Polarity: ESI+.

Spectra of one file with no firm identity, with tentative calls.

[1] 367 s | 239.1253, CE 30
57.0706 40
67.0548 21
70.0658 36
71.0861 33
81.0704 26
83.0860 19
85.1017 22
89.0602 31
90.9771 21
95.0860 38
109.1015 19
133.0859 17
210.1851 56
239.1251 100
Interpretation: Small ions: 133.0859 C6H13O3+, 109.1015 C8H13+, 95.0860 C7H11+, 89.0602 C4H9O2+, 85.1017 C6H13+, 83.0860 C6H11+, 81.0704 C6H9+, 71.0861 C5H11+, 70.0658 C4H8N+, 67.0548 C5H7+. No formula scored well. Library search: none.

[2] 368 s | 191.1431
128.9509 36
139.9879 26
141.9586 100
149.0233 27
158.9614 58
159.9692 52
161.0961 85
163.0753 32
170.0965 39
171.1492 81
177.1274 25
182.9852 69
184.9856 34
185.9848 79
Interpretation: The ion is C13H19O+. This scan alone may not settle the call. Much of the strong signal is not assigned to this ion.

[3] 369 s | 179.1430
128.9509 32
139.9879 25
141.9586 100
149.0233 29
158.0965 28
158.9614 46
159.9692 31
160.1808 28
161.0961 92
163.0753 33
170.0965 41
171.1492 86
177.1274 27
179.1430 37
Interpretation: The ion is C12H19O+. This scan alone may not settle the call. Much of the strong signal is not assigned to this ion.

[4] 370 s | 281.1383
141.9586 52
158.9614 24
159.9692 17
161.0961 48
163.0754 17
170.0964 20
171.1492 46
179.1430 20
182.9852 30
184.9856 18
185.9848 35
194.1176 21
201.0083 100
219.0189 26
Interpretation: Tentative composition C15H21O5+. Much of the strong signal is not assigned to this ion.

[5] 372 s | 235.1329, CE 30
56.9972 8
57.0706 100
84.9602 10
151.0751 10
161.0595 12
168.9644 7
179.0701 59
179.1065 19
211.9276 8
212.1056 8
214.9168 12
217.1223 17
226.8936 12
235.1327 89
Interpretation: C14H19O3+; most likely C14H18O3 as [M+H]+. No structure assigned. Estimated probability 0.73.
Peak formulas, by exact mass: 56.9972 = C2HO2+; 57.0706 = C4H9+; 151.0751 = C9H11O2+ (loss of C5H8O); 161.0595 = C10H9O2+ (loss of C4H10O); 179.0701 = C10H11O3+ (loss of C4H8); 179.1065 = C11H15O2+ (loss of C3H4O); 217.1223 = C14H17O2+ (loss of H2O); 235.1327 = C14H19O3+ (precursor)

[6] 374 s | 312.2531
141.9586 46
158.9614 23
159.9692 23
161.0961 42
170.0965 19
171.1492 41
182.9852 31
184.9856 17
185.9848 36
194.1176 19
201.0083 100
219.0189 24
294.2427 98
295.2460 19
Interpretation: The ion is C18H34NO3+. This scan alone may not settle the call. Much of the strong signal is not assigned to this ion.

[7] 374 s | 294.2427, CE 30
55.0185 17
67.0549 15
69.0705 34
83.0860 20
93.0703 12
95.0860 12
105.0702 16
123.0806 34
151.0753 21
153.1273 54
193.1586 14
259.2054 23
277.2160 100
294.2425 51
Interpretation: The ion is C18H32NO2+. Estimated probability 0.97.
Peak formulas, by exact mass: 55.0185 = C3H3O+; 67.0549 = C5H7+; 69.0705 = C5H9+; 83.0860 = C6H11+; 93.0703 = C7H9+; 95.0860 = C7H11+; 105.0702 = C8H9+; 123.0806 = C8H11O+; 151.0753 = C9H11O2+; 153.1273 = C10H17O+; 193.1586 = C13H21O+; 259.2054 = C18H27O+ (loss of H2O + NH3); 294.2425 = C18H32NO2+ (precursor)

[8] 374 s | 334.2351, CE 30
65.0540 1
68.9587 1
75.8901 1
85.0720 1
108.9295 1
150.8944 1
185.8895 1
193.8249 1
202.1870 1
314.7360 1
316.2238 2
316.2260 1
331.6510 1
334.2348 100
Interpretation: The ion is C18H33NNaO3+. Another ion of the same compound would help confirm this.
